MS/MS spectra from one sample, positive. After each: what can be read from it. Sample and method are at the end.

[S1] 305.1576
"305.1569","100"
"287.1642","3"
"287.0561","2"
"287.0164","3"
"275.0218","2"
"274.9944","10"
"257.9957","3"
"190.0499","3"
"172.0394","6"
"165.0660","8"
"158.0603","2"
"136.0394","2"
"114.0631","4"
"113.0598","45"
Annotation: Best ion formula, uncertain: C12H26NaO7+. Another ion of the same compound would help confirm this. Elutes at 82 s.
Assigned peaks: 113.0598 C6H9O2+ | 305.1569 C12H26NaO7+ precursor

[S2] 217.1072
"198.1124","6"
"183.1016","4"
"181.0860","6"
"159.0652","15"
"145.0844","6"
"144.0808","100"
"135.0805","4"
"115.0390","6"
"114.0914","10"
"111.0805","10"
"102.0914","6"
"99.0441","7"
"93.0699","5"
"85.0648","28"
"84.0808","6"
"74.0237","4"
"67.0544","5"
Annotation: Ion C10H17O5+, likely [M+H]+ of C10H16O5; structure open. Some main peaks are unassigned, so the spectrum may be mixed. Elutes at 82 s.

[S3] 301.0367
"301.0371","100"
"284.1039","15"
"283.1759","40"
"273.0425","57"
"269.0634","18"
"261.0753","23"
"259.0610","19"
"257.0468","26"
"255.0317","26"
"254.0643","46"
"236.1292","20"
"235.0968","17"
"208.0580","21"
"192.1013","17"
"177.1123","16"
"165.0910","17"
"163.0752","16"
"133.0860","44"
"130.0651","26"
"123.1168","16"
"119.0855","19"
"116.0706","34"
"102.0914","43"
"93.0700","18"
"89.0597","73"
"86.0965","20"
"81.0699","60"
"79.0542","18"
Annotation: Neutral losses: CO to 273.0425, CO2 to 257.0468, CH2O2 to 255.0317. Fragments with one fitting formula: 130.0651 C9H8N+, 119.0855 C9H11+, 93.0700 C7H9+, 89.0597 C4H9O2+, 86.0965 C5H12N+, 81.0699 C6H9+, 79.0542 C6H7+. Possible markers: 130.0651 (indole methylene), 89.0597 (polyethylene glycol unit), 86.0965 (leucine or isoleucine immonium). Elutes at 84 s.

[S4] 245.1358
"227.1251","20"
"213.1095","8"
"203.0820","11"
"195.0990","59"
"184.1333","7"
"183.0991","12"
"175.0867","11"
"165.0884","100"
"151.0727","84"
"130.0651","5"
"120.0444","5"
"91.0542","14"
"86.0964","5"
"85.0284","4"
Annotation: Best ion formula, uncertain: C8H17N6O3+. Elutes at 85 s.
Assigned peaks: 85.0284 C4H5O2+ | 86.0964 C5H12N+ | 165.0884 C6H9N6+ loss of C2H8O3 | 183.0991 C6H11N6O+ loss of C2H6O2 | 195.0990 C7H11N6O+ loss of CH6O2 | 213.1095 C7H13N6O2+ loss of CH4O | 227.1251 C8H15N6O2+ loss of H2O

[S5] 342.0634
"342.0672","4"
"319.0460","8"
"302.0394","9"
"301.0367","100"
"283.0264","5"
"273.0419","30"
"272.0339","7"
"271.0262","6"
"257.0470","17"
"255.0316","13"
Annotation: Reads as iron adduct ion (FeC13H20NO6+). Elutes at 86 s.

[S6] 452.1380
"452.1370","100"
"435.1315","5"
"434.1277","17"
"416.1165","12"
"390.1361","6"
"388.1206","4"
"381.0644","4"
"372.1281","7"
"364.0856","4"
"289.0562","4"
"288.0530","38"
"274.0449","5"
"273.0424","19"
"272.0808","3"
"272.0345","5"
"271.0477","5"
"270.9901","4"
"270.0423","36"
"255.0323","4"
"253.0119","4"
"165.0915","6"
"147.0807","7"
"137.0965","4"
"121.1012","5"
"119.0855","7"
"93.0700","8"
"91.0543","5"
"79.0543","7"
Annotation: Candidate ion formulas, none certain: C21H26NO8S+, score 0.79. The first would be C21H25NO8S as [M+H]+. Assuming C21H26NO8S+: fragments: 434.1277 C21H24NO7S+, 416.1165 C21H22NO6S+, 390.1361 C20H24NO5S+, 388.1206 C20H22NO5S+, 381.0644 C17H17O8S+, 364.0856 C17H18NO6S+, 288.0530 C11H14NO6S+, 273.0424 C11H13O6S+, 272.0808 C8H18NO7S+, 270.9901 C10H7O7S+, 270.0423 C11H12NO5S+, 255.0323 C11H11O5S+, 165.0915 C10H13O2+, 147.0807 C10H11O+, 137.0965 C9H13O+, 121.1012 C9H13+, 119.0855 C9H11+, 93.0700 C7H9+, 91.0543 C7H7+, 79.0543 C6H7+. Neutral losses: H2O to 434.1277, 2 H2O to 416.1165. Elutes at 86 s.

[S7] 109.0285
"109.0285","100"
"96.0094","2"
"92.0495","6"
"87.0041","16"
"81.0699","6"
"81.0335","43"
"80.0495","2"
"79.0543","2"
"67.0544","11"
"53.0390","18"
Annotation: [M+H-H2O]+ of C6H6O3; best candidate, uncertain: 5-Hydroxymethyl-2-furancarboxaldehyde, O=Cc1ccc(CO)o1. Elutes at 87 s.
Possible structures (probability): 5-Hydroxymethyl-2-furancarboxaldehyde, O=Cc1ccc(CO)o1 as [M+H-H2O]+ (0.55) | 1,4-benzoquinone, O=C1C=CC(=O)C=C1 as [M+H]+ (0.04) | none of these (0.41)
Assigned peaks: 53.0390 C4H5+ loss of C2O2 | 81.0335 C5H5O+ loss of CO | 109.0285 C6H5O2+ precursor

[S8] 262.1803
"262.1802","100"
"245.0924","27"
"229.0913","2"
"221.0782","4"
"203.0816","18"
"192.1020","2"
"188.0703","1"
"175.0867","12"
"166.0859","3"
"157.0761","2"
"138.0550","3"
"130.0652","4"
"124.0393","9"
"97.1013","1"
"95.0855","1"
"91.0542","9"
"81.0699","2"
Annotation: The ion is C16H24NO2+. This scan alone may not settle the call. Elutes at 89 s.

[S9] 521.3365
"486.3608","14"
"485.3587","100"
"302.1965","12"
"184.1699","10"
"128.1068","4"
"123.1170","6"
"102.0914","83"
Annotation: Neutral losses: HCl to 485.3587. Fragments with one fitting formula: 123.1170 C9H15+, 102.0914 C5H12NO+. Elutes at 90 s.

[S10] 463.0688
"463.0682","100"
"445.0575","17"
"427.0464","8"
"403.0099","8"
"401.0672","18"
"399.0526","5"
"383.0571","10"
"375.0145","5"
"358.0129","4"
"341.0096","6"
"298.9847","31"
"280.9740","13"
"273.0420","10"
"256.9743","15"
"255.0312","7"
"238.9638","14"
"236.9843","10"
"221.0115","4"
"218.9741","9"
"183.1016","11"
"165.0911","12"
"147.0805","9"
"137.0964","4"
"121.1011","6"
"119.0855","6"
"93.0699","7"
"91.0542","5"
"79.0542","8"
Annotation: Neutral losses: H2O to 445.0575, CH2O2 + H2O to 399.0526. Fragments with one fitting formula: 165.0911 C10H13O2+, 137.0964 C9H13O+, 121.1011 C9H13+, 119.0855 C9H11+, 93.0699 C7H9+, 91.0542 C7H7+, 79.0542 C6H7+. Possible markers: 91.0542 (benzyl or tropylium). Elutes at 91 s.

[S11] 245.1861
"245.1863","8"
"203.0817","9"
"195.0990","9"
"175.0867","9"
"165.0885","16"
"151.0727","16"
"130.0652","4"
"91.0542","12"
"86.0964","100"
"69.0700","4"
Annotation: Tentatively H-Leu-Ile-OH, CCC(C)C(NC(=O)C(N)CC(C)C)C(=O)O or a related isomer (C12H24N2O3, [M+H]+). Likely class: Carboxylic acids and derivatives. Elutes at 93 s.
Possible structures for C12H24N2O3 [M+H]+ (probability): Isoleucylisoleucine, CCC(C)C(N)C(=O)NC(C(=O)O)C(C)CC (0.09) | H-Leu-Ile-OH, CCC(C)C(NC(=O)C(N)CC(C)C)C(=O)O (0.08) | Leucylleucine, CC(C)CC(N)C(=O)NC(CC(C)C)C(=O)O (0.07) | H-Ile-Leu-OH, CCC(C)C(N)C(=O)NC(CC(C)C)C(=O)O (0.05) | none of these (0.71)
Assigned peaks: 69.0700 C5H9+ | 86.0964 C5H12N+ | 91.0542 C7H7+ | 130.0652 C9H8N+ | 245.1863 C12H25N2O3+ precursor

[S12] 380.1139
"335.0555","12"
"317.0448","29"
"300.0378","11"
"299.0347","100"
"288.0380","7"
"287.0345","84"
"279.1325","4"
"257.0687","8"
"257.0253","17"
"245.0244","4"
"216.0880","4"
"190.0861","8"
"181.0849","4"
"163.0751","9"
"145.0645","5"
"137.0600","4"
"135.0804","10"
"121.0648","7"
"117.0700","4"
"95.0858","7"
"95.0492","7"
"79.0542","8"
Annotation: Neutral losses: C2H7N to 335.0555. Fragments with one fitting formula: 135.0804 C9H11O+, 121.0648 C8H9O+, 95.0858 C7H11+, 95.0492 C6H7O+, 79.0542 C6H7+. Elutes at 94 s.

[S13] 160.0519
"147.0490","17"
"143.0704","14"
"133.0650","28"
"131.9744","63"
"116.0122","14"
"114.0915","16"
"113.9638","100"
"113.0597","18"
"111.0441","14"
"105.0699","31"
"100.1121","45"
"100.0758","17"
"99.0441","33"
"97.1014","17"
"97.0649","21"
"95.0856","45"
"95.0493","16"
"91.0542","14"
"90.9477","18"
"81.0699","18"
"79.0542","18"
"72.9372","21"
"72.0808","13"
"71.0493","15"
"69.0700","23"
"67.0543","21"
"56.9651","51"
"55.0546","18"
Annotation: Fragments with one fitting formula: 100.0758 C5H10NO+, 97.0649 C6H9O+, 95.0856 C7H11+, 95.0493 C6H7O+, 91.0542 C7H7+, 81.0699 C6H9+, 79.0542 C6H7+, 72.0808 C4H10N+, 71.0493 C4H7O+, 69.0700 C5H9+, 67.0543 C5H7+, 55.0546 C4H7+. Elutes at 94 s.

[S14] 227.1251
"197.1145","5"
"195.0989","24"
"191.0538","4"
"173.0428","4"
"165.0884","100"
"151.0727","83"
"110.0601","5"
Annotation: Best ion formula, uncertain: C8H15N6O2+. Another ion of the same compound would help confirm this. Elutes at 94 s.
Assigned peaks: 165.0884 C6H9N6+ loss of C2H6O2 | 195.0989 C7H11N6O+ loss of CH4O | 197.1145 C7H13N6O+ loss of CH2O

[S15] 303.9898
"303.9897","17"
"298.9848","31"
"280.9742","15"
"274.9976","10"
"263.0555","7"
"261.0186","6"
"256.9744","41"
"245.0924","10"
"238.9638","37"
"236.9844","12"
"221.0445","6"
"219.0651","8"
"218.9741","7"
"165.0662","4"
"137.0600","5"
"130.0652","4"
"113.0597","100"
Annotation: Best ion formula, uncertain: C13H9Cl2NNaO2+. Another ion of the same compound would help confirm this. Elutes at 95 s.

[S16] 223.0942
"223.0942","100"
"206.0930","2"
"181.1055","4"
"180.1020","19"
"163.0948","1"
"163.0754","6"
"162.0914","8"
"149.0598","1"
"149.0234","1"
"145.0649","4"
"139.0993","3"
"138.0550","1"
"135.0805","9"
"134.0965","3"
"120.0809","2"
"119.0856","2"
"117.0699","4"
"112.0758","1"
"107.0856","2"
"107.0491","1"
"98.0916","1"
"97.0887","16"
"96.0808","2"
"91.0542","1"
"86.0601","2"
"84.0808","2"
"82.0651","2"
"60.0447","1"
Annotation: Fragments with one fitting formula: 120.0809 C8H10N+, 112.0758 C6H10NO+, 107.0856 C8H11+, 86.0601 C4H8NO+, 84.0808 C5H10N+, 82.0651 C5H8N+, 60.0447 C2H6NO+. Elutes at 95 s.

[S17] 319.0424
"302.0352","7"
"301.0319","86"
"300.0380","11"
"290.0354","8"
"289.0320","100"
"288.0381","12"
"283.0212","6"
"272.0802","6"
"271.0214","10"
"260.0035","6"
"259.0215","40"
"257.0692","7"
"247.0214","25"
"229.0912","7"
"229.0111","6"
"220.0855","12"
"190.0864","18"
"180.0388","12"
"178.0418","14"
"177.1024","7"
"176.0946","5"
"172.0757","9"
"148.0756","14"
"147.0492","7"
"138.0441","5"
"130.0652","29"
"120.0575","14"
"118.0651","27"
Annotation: Likely metal adduct ion. Elutes at 96 s.

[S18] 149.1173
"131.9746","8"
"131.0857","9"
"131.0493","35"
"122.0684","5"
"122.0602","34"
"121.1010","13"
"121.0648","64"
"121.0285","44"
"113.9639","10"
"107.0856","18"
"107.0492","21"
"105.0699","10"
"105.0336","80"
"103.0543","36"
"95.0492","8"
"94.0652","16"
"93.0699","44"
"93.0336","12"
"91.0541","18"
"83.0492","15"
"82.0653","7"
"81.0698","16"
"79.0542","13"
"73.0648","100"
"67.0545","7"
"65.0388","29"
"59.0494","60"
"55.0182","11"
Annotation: Ion C7H17O3+, likely [M+H]+ of C7H16O3; structure open. Elutes at 96 s.

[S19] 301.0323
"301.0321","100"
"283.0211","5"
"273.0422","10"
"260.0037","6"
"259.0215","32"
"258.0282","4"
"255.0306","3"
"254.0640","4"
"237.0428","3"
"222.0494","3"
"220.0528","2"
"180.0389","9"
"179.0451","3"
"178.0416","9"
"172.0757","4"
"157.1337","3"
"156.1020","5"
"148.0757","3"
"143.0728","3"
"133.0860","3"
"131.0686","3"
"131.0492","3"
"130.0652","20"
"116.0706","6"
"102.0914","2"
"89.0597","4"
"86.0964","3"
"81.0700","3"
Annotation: Ion C13H10NaO7+, likely [M+Na]+ of C13H10O7; structure open. Elutes at 96 s.

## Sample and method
MS platform: Q Exactive
Study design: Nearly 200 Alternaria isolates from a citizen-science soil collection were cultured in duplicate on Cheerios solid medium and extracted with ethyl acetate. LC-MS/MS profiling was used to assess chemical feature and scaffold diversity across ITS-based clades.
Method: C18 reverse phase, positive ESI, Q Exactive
Run type: pooled QC
Project: Chemical and Genetic Fungal Diversity
